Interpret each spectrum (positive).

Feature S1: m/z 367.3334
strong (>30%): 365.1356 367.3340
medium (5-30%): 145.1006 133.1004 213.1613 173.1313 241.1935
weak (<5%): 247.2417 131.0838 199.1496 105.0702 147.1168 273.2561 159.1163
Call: Tentative composition C27H43+. A better scan would help confirm this. Much of the strong signal is not assigned to this ion. It comes off at 478 s.

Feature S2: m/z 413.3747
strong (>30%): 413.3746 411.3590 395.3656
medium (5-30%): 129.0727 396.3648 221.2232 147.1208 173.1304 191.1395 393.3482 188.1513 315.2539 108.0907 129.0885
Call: Tentative composition C29H49O+. A better scan would help confirm this. It comes off at 476 s.

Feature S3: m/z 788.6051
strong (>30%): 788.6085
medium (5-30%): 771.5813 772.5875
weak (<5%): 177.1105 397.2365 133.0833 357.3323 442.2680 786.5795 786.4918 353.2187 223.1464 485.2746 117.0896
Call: Tentative composition C40H86NO13+. A better scan would help confirm this. Confidence 0.59. It comes off at 470 s.
Ranked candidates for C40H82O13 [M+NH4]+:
- CCCCCCCCCCCCCCCCOCCOCCOCCOCCOCCOCCOCCOCCOCCOCCOCCOCCO: 0.20
- not listed: 0.80
Assigned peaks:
- 117.0896 C6H13O2+
- 133.0833 C6H13O3+
- 177.1105 C8H17O4+
- 223.1464 C17H19+
- 357.3323 C22H45O3+
- 771.5813 C40H83O13+
- 788.6085 C40H86NO13+ (precursor)

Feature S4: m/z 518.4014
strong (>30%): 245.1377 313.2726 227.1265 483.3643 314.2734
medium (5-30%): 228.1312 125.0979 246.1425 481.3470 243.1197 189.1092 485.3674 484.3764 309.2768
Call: Tentative composition C28H56NO7+. It comes off at 468 s.
Assigned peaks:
- 189.1092 C9H17O4+
- 227.1265 C12H19O4+
- 243.1197 C12H19O5+
- 245.1377 C12H21O5+
- 309.2768 C20H37O2+
- 313.2726 C19H37O3+
- 483.3643 C28H51O6+

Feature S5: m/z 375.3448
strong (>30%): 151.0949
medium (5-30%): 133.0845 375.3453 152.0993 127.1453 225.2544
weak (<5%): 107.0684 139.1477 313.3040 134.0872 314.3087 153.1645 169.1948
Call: Tentatively 2-[2-(2-hexadecoxyethoxy)ethoxy]ethanol, CCCCCCCCCCCCCCCCOCCOCCOCCO or a related isomer (C22H46O4, [M+H]+). Class: Organooxygen compounds. Confidence 0.51. It comes off at 484 s.
Ranked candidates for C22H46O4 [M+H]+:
- 2-[2-(2-hexadecoxyethoxy)ethoxy]ethanol, CCCCCCCCCCCCCCCCOCCOCCOCCO: 0.51
- 2-[2-[2-(2-hexyldecoxy)ethoxy]ethoxy]ethanol, CCCCCCCCC(CCCCCC)COCCOCCOCCO: 0.05
- not listed: 0.44
Assigned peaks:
- 107.0684 C4H11O3+
- 139.1477 C10H19+
- 151.0949 C6H15O4+
- 225.2544 C16H33+
- 375.3453 C22H47O4+ (precursor)

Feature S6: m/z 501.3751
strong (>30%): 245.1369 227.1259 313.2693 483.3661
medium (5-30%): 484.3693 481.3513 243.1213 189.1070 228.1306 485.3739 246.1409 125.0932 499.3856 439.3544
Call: Tentative composition C28H53O7+. It comes off at 468 s.
Assigned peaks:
- 227.1259 C12H19O4+
- 243.1213 C12H19O5+
- 245.1369 C12H21O5+
- 313.2693 C19H37O3+
- 483.3661 C28H51O6+

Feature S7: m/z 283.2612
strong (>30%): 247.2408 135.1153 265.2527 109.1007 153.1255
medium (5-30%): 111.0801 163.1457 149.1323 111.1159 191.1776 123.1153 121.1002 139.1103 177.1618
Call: Likely formula C18H34O2 ([M+H]+, ion C18H35O2+). Confidence 0.80. It comes off at 466 s.
Assigned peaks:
- 109.1007 C8H13+
- 111.0801 C7H11O+
- 111.1159 C8H15+
- 121.1002 C9H13+
- 123.1153 C9H15+
- 135.1153 C10H15+
- 139.1103 C9H15O+
- 149.1323 C11H17+
- 153.1255 C10H17O+
- 247.2408 C18H31+
- 265.2527 C18H33O+

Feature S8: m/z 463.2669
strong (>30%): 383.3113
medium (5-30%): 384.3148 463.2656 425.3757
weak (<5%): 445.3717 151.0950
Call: Tentatively 2-[2-(2-pentadecoxyethoxy)ethoxy]ethyl hydrogen sulfate, CCCCCCCCCCCCCCCOCCOCCOCCOS(=O)(=O)O or a related isomer (C21H44O7S, [M+Na]+). Class: Organic sulfuric acids and derivatives. Confidence 0.66. It comes off at 474 s.
Ranked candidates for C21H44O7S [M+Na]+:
- 2-[2-(2-pentadecoxyethoxy)ethoxy]ethyl hydrogen sulfate, CCCCCCCCCCCCCCCOCCOCCOCCOS(=O)(=O)O: 0.66
- not listed: 0.34
Assigned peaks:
- 383.3113 C21H44NaO4+
- 463.2656 C21H44NaO7S+ (precursor)

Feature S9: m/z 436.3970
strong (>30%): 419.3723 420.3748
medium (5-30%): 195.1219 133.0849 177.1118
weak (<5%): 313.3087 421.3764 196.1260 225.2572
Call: Tentatively 2-[2-[2-(2-hexadecoxyethoxy)ethoxy]ethoxy]ethanol, CCCCCCCCCCCCCCCCOCCOCCOCCOCCO or a related isomer (C24H50O5, [M+NH4]+). Class: Organooxygen compounds. Confidence 0.55. It comes off at 482 s.
Ranked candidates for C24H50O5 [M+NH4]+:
- 2-[2-[2-(2-hexadecoxyethoxy)ethoxy]ethoxy]ethanol, CCCCCCCCCCCCCCCCOCCOCCOCCOCCO: 0.55
- not listed: 0.45
Assigned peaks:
- 195.1219 C8H19O5+
- 419.3723 C24H51O5+

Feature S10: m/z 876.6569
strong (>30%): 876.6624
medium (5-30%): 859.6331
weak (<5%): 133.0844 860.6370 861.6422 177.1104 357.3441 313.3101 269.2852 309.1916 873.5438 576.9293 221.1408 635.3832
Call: Likely formula C44H90O15 ([M+NH4]+, ion C44H94NO15+). Class: Organooxygen compounds. A better scan would help confirm this. Confidence 0.83. It comes off at 468 s.
Ranked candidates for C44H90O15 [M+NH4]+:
- CCCCCCCCCCCCCCCCOCCOCCOCCOCCOCCOCCOCCOCCOCCOCCOCCOCCOCCOCCO: 0.25
- not listed: 0.75
Assigned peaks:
- 133.0844 C6H13O3+
- 177.1104 C8H17O4+
- 269.2852 C18H37O+
- 313.3101 C20H41O2+
- 635.3832 C28H59O15+
- 859.6331 C44H91O15+
- 876.6624 C44H94NO15+ (precursor)

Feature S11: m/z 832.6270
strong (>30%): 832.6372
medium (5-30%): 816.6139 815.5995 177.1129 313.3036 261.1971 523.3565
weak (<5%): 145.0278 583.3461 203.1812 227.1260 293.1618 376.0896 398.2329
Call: Composition C42H90NO14+; not identified further. A better scan would help confirm this. It comes off at 471 s.

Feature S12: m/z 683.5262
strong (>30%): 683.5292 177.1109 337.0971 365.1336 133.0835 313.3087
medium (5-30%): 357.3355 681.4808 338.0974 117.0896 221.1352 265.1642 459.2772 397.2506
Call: Tentative composition C36H75O11+. It comes off at 475 s.

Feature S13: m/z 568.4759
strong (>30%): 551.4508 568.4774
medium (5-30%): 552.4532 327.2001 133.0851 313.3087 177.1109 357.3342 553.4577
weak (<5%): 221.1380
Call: Tentatively CCCCCCCCCCCCCCCCOCCOCCOCCOCCOCCOCCOCCO or a related isomer (C30H62O8, [M+NH4]+). Class: Organooxygen compounds. Confidence 0.52. It comes off at 478 s.
Ranked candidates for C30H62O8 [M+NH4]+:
- CCCCCCCCCCCCCCCCOCCOCCOCCOCCOCCOCCOCCO: 0.52
- CCCCCCCCC(CCCCCC)COCCOCCOCCOCCOCCOCCOCCO: 0.04
- not listed: 0.44
Assigned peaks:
- 327.2001 C14H31O8+
- 551.4508 C30H63O8+
- 568.4774 C30H66NO8+ (precursor)

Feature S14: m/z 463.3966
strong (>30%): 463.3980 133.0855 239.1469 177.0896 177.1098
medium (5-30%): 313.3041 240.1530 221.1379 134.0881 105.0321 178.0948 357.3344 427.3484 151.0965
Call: Tentative composition C26H55O6+. A better scan would help confirm this. Confidence 0.64. It comes off at 481 s.
Ranked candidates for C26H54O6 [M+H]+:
- 2-[2-[2-[2-(2-hexadecoxyethoxy)ethoxy]ethoxy]ethoxy]ethanol, CCCCCCCCCCCCCCCCOCCOCCOCCOCCOCCO: 0.20
- not listed: 0.80
Assigned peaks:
- 105.0321 C7H5O+
- 151.0965 C6H15O4+
- 239.1469 C10H23O6+
- 357.3344 C22H45O3+
- 463.3980 C26H55O6+ (precursor)

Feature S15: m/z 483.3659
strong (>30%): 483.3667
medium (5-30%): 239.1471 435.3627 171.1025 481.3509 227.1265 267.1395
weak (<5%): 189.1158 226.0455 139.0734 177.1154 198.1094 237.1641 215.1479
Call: Composition C28H51O6+; not identified further. Possibly formed in the source. It comes off at 471 s.

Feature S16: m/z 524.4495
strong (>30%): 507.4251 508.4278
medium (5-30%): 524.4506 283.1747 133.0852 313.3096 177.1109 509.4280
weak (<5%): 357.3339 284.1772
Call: Tentatively CCCCCCCCCCCCCCCCOCCOCCOCCOCCOCCOCCO or a related isomer (C28H58O7, [M+NH4]+). Class: Organooxygen compounds. Confidence 0.53. It comes off at 479 s.
Ranked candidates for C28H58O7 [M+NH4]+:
- CCCCCCCCCCCCCCCCOCCOCCOCCOCCOCCOCCO: 0.53
- not listed: 0.47
Assigned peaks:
- 283.1747 C12H27O7+
- 507.4251 C28H59O7+
- 524.4506 C28H62NO7+ (precursor)

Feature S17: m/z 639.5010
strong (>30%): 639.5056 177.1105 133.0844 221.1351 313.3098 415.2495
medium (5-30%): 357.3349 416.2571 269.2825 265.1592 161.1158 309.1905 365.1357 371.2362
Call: Tentative composition C34H71O10+. Confidence 0.58. It comes off at 476 s.
Ranked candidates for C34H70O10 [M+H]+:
- CCCCCCCCCCCCCCCCOCCOCCOCCOCCOCCOCCOCCOCCOCCO: 0.29
- CC(C)(C)OCCCCCCCCCCCCCCOCCOCCOCCOCCOCCOCCOCCOCCO: 0.05
- not listed: 0.66
Assigned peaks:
- 161.1158 C8H17O3+
- 221.1351 C10H21O5+
- 265.1592 C19H21O+
- 269.2825 C18H37O+
- 309.1905 C14H29O7+
- 313.3098 C20H41O2+
- 357.3349 C22H45O3+
- 415.2495 C18H39O10+
- 639.5056 C34H71O10+ (precursor)

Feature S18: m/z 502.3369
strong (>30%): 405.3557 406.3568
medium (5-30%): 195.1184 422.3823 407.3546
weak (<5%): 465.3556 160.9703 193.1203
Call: Tentatively CCCCCCCCCCCCCCCOCCOCCOCCOCCOS(=O)(=O)O or a related isomer (C23H48O8S, [M+NH4]+). Confidence 0.65. It comes off at 484 s.
Ranked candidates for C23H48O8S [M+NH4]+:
- CCCCCCCCCCCCCCCOCCOCCOCCOCCOS(=O)(=O)O: 0.65
- not listed: 0.35
Assigned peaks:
- 195.1184 C12H19S+
- 405.3557 C23H49O5+

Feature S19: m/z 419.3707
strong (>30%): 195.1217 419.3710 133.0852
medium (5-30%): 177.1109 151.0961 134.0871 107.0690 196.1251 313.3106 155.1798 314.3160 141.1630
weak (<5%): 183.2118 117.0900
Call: Tentatively 2-[2-[2-(2-hexadecoxyethoxy)ethoxy]ethoxy]ethanol, CCCCCCCCCCCCCCCCOCCOCCOCCOCCO or a related isomer (C24H50O5, [M+H]+). Class: Organooxygen compounds. Confidence 0.57. It comes off at 482 s.
Ranked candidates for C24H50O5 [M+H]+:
- 2-[2-[2-(2-hexadecoxyethoxy)ethoxy]ethoxy]ethanol, CCCCCCCCCCCCCCCCOCCOCCOCCOCCO: 0.57
- not listed: 0.43
Assigned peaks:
- 107.0690 C4H11O3+
- 117.0900 C6H13O2+
- 141.1630 C10H21+
- 151.0961 C6H15O4+
- 155.1798 C11H23+
- 183.2118 C13H27+
- 195.1217 C8H19O5+
- 313.3106 C20H41O2+
- 419.3710 C24H51O5+ (precursor)

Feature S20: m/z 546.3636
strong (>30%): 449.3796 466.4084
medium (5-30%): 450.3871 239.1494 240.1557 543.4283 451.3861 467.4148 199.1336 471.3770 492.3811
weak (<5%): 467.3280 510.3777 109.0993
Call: Likely formula C25H52O9S ([M+NH4]+, ion C25H56NO9S+). A better scan would help confirm this. Confidence 0.76. It comes off at 487 s.
Ranked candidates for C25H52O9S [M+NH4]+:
- CCCCCCCCCCCCCCCOCCOCCOCCOCCOCCOS(=O)(=O)O: 0.39
- not listed: 0.61
Assigned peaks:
- 199.1336 C11H19O3+
- 239.1494 C10H23O6+
- 240.1557 C13H22NO3+
- 449.3796 C25H53O6+

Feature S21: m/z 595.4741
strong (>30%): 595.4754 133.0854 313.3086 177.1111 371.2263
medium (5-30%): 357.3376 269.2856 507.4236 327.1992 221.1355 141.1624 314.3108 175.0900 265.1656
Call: Likely formula C32H66O9 ([M+H]+, ion C32H67O9+). Confidence 0.75. It comes off at 477 s.
Ranked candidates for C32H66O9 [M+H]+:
- CCCCCCCCCCCCCCCCOCCOCCOCCOCCOCCOCCOCCOCCO: 0.44
- CCCCCCCCCCCCCCCCC(O)COCCOCCOCCOCCOCCOCCOCCO: 0.07
- CC(C)(C)OCCCCCCCCCCCCCCOCCOCCOCCOCCOCCOCCOCCO: 0.04
- not listed: 0.45
Assigned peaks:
- 141.1624 C10H21+
- 265.1656 C12H25O6+
- 269.2856 C18H37O+
- 313.3086 C20H41O2+
- 327.1992 C14H31O8+
- 357.3376 C22H45O3+
- 371.2263 C16H35O9+
- 507.4236 C28H59O7+
- 595.4754 C32H67O9+ (precursor)

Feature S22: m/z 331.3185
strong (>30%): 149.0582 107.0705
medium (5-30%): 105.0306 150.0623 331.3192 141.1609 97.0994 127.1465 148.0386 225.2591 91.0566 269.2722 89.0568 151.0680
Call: Composition C20H43O3+; not identified further. Another ion of the same compound would help confirm this. Much of the strong signal is not assigned to this ion. It comes off at 485 s.

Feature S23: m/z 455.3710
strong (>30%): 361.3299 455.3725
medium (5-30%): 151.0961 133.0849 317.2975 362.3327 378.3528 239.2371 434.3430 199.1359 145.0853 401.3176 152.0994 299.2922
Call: Tentative composition C27H51O5+. Another ion of the same compound would help confirm this. Confidence 0.78. It comes off at 474 s.
Assigned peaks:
- 145.0853 C7H13O3+
- 151.0961 C6H15O4+
- 239.2371 C16H31O+
- 299.2922 C19H39O2+
- 361.3299 C21H45O4+
- 455.3725 C27H51O5+ (precursor)

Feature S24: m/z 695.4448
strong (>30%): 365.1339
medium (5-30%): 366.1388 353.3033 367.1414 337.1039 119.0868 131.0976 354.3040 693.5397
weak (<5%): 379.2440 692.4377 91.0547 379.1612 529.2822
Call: Tentative composition C37H68KO9+. Another ion of the same compound would help confirm this. Confidence 0.51. It comes off at 485 s.
Assigned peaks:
- 91.0547 C7H7+
- 353.3033 C22H41O3+
- 379.1612 C22H28KO3+

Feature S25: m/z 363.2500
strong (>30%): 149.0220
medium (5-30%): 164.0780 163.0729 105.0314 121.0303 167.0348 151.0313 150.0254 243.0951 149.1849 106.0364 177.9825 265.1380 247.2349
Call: Likely formula C22H34O4 ([M+H]+, ion C22H35O4+). A better scan would help confirm this. Confidence 0.70. It comes off at 477 s.
Ranked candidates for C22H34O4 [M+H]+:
- Diheptyl phthalate, CCCCCCCOC(=O)c1ccccc1C(=O)OCCCCCCC: 0.21
- bis(5-methylhexan-3-yl) benzene-1,2-dicarboxylate, CCC(CC(C)C)OC(=O)c1ccccc1C(=O)OC(CC)CC(C)C: 0.05
- diheptan-2-yl benzene-1,2-dicarboxylate, CCCCCC(C)OC(=O)c1ccccc1C(=O)OC(C)CCCCC: 0.03
- diheptan-4-yl benzene-1,2-dicarboxylate, CCCC(CCC)OC(=O)c1ccccc1C(=O)OC(CCC)CCC: 0.03
- bis(5-methylhexan-2-yl) benzene-1,2-dicarboxylate, CC(C)CCC(C)OC(=O)c1ccccc1C(=O)OC(C)CCC(C)C: 0.03
- not listed: 0.65
Assigned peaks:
- 105.0314 C7H5O+
- 149.0220 C8H5O3+
- 163.0729 C10H11O2+
- 167.0348 C8H7O4+

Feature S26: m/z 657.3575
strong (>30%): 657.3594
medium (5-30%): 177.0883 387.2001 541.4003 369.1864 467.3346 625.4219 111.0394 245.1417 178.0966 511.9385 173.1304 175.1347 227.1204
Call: Likely formula C35H54O10 ([M+Na]+, ion C35H54NaO10+). Class: Benzene and substituted derivatives. Another ion of the same compound would help confirm this. Confidence 0.89. It comes off at 480 s.
Assigned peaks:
- 111.0394 C4H8NaO2+
- 657.3594 C35H54NaO10+ (precursor)

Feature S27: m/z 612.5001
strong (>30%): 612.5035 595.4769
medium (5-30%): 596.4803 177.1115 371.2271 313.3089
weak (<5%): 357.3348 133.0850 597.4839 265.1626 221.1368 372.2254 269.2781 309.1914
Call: Tentatively CCCCCCCCCCCCCCCCOCCOCCOCCOCCOCCOCCOCCOCCO or a related isomer (C32H66O9, [M+NH4]+). Confidence 0.52. It comes off at 476 s.
Ranked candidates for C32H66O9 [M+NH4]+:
- CCCCCCCCCCCCCCCCOCCOCCOCCOCCOCCOCCOCCOCCO: 0.52
- not listed: 0.48
Assigned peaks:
- 265.1626 C12H25O6+
- 313.3089 C20H41O2+
- 371.2271 C16H35O9+
- 595.4769 C32H67O9+
- 612.5035 C32H70NO9+ (precursor)

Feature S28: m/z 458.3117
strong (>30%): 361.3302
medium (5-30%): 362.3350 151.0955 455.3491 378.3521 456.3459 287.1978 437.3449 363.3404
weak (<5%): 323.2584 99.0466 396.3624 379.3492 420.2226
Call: Tentatively 2-[2-(2-pentadecoxyethoxy)ethoxy]ethyl hydrogen sulfate, CCCCCCCCCCCCCCCOCCOCCOCCOS(=O)(=O)O or a related isomer (C21H44O7S, [M+NH4]+). A better scan would help confirm this. Confidence 0.53. It comes off at 475 s.
Ranked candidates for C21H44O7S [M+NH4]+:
- 2-[2-(2-pentadecoxyethoxy)ethoxy]ethyl hydrogen sulfate, CCCCCCCCCCCCCCCOCCOCCOCCOS(=O)(=O)O: 0.53
- not listed: 0.47
Assigned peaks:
- 151.0955 C6H15O4+
- 323.2584 C20H35O3+
- 361.3302 C21H45O4+

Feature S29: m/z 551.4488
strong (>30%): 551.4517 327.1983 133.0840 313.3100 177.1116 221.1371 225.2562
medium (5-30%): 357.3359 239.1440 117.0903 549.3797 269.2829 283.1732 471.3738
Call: Tentative composition C30H63O8+. Confidence 0.58. It comes off at 479 s.
Ranked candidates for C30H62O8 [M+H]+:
- CCCCCCCCCCCCCCCCOCCOCCOCCOCCOCCOCCOCCO: 0.37
- not listed: 0.63
Assigned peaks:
- 117.0903 C6H13O2+
- 225.2562 C16H33+
- 269.2829 C18H37O+
- 283.1732 C12H27O7+
- 313.3100 C20H41O2+
- 327.1983 C14H31O8+
- 357.3359 C22H45O3+
- 551.4517 C30H63O8+ (precursor)

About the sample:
Organism or sample type: Homo sapiens
MS platform: maXis
Study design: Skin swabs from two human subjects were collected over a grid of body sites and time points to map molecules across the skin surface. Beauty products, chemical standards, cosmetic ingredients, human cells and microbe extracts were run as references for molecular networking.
Material: skin swab
Dataset: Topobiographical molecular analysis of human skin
